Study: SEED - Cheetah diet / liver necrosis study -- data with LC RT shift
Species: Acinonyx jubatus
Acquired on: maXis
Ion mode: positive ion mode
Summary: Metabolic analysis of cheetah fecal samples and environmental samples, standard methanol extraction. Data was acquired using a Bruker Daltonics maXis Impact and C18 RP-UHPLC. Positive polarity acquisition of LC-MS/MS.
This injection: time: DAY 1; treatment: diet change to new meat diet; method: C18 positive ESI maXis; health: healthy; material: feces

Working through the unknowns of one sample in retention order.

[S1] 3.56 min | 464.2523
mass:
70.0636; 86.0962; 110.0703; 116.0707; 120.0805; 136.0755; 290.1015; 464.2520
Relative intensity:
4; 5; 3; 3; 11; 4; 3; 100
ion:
-; C5H12N+; C5H8N3+; C5H10NO2+; C8H10N+; C8H10NO+; C15H16NO5+; C22H34N5O6+ precursor
-> C22H34N5O6+; most likely C22H33N5O6 as [M+H]+. No structure assigned. This scan alone may not settle the call.
Candidates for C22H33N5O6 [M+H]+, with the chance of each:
CC(C)CC(N)C(=O)NC(CCC(N)=O)C(=O)NCC(=O)NC(Cc1ccccc1)C(=O)O (in silico) 0.16
none of these 0.84

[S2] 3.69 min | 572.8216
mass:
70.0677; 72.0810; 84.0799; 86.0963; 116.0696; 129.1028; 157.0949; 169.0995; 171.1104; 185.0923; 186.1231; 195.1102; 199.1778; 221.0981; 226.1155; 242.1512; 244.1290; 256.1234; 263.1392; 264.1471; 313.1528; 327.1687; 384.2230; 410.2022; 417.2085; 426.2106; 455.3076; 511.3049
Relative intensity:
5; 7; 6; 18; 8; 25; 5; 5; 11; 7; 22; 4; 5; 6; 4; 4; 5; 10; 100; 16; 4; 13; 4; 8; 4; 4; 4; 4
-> Small ions: 129.1028 C6H13N2O+, 116.0696 C5H10NO2+, 86.0963 C5H12N+, 84.0799 C5H10N+, 72.0810 C4H10N+. Commonly read as 86.0963 (leucine or isoleucine immonium), though other structures fit. No confident formula. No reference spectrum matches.

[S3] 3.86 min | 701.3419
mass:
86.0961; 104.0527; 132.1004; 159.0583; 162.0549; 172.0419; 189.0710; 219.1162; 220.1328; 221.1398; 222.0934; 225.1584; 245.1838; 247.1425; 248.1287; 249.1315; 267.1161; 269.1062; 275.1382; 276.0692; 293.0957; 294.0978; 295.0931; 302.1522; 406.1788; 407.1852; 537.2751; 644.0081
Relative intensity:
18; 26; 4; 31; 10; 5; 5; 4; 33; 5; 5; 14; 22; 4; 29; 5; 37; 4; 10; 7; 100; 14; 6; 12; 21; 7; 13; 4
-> Small ions: 86.0961 C5H12N+. Commonly read as 86.0961 (leucine or isoleucine immonium), though other structures fit. No confident formula. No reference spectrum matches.
